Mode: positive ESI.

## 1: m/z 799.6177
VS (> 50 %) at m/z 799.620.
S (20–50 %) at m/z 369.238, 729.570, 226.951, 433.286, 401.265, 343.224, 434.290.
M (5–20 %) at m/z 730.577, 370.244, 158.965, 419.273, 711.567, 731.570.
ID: No confident formula. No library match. tR 10.5 min.

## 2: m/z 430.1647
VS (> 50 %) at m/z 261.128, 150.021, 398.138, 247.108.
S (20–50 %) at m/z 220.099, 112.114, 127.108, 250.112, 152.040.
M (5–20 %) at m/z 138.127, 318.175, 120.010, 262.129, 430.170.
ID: Losses from the precursor: CH4O to 398.138. Low-mass fragments fit 138.127 C9H16N+. No confident formula. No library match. tR 3.3 min.

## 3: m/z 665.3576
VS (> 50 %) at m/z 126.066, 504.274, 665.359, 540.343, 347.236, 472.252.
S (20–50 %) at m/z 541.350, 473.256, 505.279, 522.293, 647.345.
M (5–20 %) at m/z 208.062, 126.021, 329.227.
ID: Losses from the precursor: H2O to 647.345. Candidate ion formulas, none certain: C41H49N2O6+ (96% of fragment height). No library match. tR 4.4 min.

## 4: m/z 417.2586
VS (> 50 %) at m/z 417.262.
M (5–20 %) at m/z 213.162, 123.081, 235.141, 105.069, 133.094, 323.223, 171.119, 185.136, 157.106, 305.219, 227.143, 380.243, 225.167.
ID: Tentative composition C23H38NaO5+. Another ion of the same compound would help confirm this. tR 4.6 min.

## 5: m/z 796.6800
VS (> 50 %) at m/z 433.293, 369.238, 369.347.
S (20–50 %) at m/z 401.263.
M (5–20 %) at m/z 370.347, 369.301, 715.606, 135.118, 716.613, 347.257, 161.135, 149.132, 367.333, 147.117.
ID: Low-mass fragments fit 147.117 C11H15+, 135.118 C10H15+. No confident formula. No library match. tR 12.0 min.

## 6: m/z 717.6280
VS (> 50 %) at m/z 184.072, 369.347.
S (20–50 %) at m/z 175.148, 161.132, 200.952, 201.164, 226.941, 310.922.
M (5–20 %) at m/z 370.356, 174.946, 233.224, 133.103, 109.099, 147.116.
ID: No confident formula. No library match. tR 9.1 min.

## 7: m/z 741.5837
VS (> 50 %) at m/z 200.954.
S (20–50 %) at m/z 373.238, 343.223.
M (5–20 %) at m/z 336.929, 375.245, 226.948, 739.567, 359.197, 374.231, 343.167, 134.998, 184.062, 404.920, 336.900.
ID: Candidate ion formulas, none certain: C40H83N2NaO6P+ (80% of fragment height). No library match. tR 10.0 min.

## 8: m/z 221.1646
VS (> 50 %) at m/z 162.115, 221.162 [C13H21N2O+ precursor].
S (20–50 %) at m/z 179.116 [C10H15N2O+ (C3H6 lost)], 161.104.
M (5–20 %) at m/z 147.091 [C9H11N2+ (C4H10O lost)], 96.078, 163.118, 108.088, 106.060, 122.059 [C7H8NO+ (C6H13N lost)], 132.081 [C9H10N+ (C4H11NO lost)], 121.091.
W (≤ 5 %) at m/z 109.068, 107.075.
ID: Likely formula C13H20N2O ([M+H]+, ion C13H21N2O+). Confidence 0.77. tR 2.8 min.

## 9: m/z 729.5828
VS (> 50 %) at m/z 184.073 [C5H15NO4P+].
S (20–50 %) at m/z 343.227.
M (5–20 %) at m/z 729.575, 344.223 [C21H30NO3+], 361.216.
W (≤ 5 %) at m/z 185.074, 320.862, 711.576, 369.347, 343.175, 252.875, 218.918.
ID: Likely formula C41H81N2O6P ([M+H]+, ion C41H82N2O6P+). Confidence 0.76. tR 8.6 min.

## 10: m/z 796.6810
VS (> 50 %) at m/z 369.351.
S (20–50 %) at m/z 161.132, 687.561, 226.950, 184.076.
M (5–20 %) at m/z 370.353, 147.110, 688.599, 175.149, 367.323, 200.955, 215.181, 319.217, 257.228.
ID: Low-mass fragments fit 161.132 C12H17+. No confident formula. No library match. tR 9.4 min.

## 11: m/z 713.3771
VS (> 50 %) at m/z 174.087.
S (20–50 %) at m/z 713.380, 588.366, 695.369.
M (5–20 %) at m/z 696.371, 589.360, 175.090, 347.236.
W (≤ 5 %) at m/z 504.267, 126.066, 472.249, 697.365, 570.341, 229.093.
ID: Losses from the precursor: H2O to 695.369. Candidate ion formulas, none certain: C42H53N2O8+ (95% of fragment height). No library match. tR 3.7 min.

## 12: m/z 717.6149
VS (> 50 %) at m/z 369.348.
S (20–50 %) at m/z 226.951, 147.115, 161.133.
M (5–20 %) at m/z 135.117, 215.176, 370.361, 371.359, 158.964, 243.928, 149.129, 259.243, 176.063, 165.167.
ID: Low-mass fragments fit 161.133 C12H17+, 135.117 C10H15+. No confident formula. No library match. tR 12.0 min.

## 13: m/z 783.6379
VS (> 50 %) at m/z 184.072 [C5H15NO4P+].
M (5–20 %) at m/z 419.270, 185.075, 417.262.
W (≤ 5 %) at m/z 416.275, 369.341, 781.187, 722.544, 146.982, 174.958, 598.558, 405.261, 200.952, 158.964.
ID: Probably SM 40:3;O2, C45H87N2O6P, as [M+H]+. Confidence 0.81. tR 9.0 min.

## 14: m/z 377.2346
VS (> 50 %) at m/z 119.015 [C4H7O2S+].
S (20–50 %) at m/z 105.000 [C3H5O2S+].
M (5–20 %) at m/z 184.067, 375.244, 236.240, 120.016, 121.001, 106.996, 177.017.
W (≤ 5 %) at m/z 336.216, 249.099, 185.078, 191.027, 329.161.
ID: Likely formula C19H36O5S ([M+H]+, ion C19H37O5S+). Likely class: Carboxylic acids and derivatives. A better scan would help confirm this. Confidence 0.85. tR 6.6 min.

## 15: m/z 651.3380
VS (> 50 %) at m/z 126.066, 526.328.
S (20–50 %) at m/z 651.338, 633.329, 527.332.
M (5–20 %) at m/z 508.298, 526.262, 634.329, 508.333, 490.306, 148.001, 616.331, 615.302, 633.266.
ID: Losses from the precursor: H2O to 633.329. Candidate ion formulas, none certain: C35H47N4O8+ (86% of fragment height); C40H47N2O6+ (85% of fragment height). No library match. tR 3.4 min.

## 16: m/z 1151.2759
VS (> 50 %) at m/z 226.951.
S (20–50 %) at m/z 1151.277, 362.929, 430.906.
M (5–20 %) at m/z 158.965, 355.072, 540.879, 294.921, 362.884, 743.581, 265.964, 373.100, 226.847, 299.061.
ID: Reads as siloxane background ion. A better scan would help confirm this. Confidence 0.93. tR 11.6 min.

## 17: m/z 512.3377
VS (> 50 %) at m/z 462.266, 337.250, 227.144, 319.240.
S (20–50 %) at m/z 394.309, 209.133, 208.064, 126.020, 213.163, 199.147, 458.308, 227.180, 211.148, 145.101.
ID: Losses from the precursor: 3 H2O to 458.308. No confident formula. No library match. tR 4.5 min.

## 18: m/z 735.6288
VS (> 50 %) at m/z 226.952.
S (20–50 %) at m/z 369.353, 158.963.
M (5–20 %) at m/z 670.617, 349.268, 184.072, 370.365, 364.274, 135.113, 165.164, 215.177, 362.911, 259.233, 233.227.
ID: Low-mass fragments fit 165.164 C12H21+. No confident formula. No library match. tR 11.8 min.

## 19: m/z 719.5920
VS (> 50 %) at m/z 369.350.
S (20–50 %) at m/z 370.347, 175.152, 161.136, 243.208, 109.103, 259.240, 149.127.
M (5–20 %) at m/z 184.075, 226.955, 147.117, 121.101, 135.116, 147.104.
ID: Low-mass fragments fit 149.127 C6H17N2O2+, 147.117 C11H15+, 121.101 C9H13+. No confident formula. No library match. tR 9.6 min.

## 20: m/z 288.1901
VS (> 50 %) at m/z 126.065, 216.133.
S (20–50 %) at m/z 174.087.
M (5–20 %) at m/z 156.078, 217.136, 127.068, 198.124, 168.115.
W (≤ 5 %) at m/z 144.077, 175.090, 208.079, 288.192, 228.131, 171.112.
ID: Candidate ion formulas, none certain: C13H26N3O4+ (71% of fragment height). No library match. tR 3.8 min.

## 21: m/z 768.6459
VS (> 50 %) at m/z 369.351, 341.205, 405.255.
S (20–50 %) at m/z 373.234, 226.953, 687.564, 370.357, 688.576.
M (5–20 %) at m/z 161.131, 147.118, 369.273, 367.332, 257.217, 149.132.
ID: Low-mass fragments fit 149.132 C11H17+. No confident formula. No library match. tR 9.5 min.

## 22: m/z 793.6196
VS (> 50 %) at m/z 184.072 [C5H15NO4P+].
M (5–20 %) at m/z 610.557 [C41H72NO2+ (C5H14NO4P lost)], 185.076, 734.554, 184.032, 226.949, 611.560, 146.982, 608.543.
W (≤ 5 %) at m/z 455.302 [C24H44N2O4P+], 200.945, 608.515 [C37H71NO3P+ (C9H15NO3 lost)], 732.528, 735.560.
ID: Likely formula C46H85N2O6P ([M+H]+, ion C46H86N2O6P+). Confidence 0.72. tR 8.6 min.

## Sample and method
Source given for the study: animalia
Instrument: maXis
Preparation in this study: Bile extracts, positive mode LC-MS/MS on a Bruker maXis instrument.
Method: positive mode LC-MS/MS, maXis
Material: bile
Project: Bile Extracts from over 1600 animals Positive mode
Keywords: Bile Acids, Animals, Bile Salts
